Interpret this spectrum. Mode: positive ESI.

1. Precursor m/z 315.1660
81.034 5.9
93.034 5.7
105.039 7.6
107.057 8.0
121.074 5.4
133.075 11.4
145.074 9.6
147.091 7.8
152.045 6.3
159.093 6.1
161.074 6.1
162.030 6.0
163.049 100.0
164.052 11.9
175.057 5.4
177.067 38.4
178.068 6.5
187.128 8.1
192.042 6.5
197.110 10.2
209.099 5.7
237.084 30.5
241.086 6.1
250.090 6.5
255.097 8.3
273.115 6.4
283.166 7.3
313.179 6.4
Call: By mass alone: 93.034 C6H5O+, 81.034 C5H5O+. RT = 0.9 min

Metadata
Organism: Rivulariaceae (cyanobacteria)
MS platform: maXis
Study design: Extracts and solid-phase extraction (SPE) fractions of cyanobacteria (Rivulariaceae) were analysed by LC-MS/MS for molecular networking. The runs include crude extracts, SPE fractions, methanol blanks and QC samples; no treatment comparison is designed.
Method: C18 reversed phase LC-MS/MS, maXis Q-TOF, ESI
Data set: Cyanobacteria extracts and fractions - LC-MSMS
